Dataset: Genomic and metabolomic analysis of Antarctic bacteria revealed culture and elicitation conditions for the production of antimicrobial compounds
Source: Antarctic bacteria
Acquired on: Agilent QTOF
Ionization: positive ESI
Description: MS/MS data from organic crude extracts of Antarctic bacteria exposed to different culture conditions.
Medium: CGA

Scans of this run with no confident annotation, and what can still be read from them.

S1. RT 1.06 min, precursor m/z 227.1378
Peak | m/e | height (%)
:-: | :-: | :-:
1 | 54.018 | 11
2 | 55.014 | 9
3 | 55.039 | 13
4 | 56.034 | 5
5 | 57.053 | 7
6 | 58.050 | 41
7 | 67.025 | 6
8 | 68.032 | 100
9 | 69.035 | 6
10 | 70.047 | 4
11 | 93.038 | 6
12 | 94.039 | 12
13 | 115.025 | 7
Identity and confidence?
Ion formula C11H19N2O3+; adduct and structure open. A better scan would help confirm this. Some main peaks are unassigned, so the spectrum may be mixed.

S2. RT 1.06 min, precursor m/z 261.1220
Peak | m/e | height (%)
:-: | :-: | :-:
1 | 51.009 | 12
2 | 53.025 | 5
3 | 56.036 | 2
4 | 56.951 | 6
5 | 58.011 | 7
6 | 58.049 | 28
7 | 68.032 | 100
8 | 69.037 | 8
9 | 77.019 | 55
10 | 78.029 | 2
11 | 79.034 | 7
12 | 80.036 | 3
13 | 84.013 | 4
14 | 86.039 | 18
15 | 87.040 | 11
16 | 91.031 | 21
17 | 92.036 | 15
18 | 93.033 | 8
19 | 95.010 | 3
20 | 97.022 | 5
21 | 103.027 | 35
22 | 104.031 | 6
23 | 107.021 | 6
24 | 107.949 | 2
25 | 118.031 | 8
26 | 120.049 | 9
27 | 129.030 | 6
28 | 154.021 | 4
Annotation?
Ion formula C14H17N2O3+; adduct and structure open. A better scan would help confirm this. Some main peaks are unassigned, so the spectrum may be mixed.

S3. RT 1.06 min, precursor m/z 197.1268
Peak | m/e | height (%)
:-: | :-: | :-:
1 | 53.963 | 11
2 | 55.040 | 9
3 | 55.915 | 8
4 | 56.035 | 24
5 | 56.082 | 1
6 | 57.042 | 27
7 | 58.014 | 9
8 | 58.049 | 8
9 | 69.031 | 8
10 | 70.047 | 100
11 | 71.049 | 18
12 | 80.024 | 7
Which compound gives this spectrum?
Best ion formula, uncertain: C10H17N2O2+. A better scan would help confirm this. Some main peaks are unassigned, so the spectrum may be mixed.
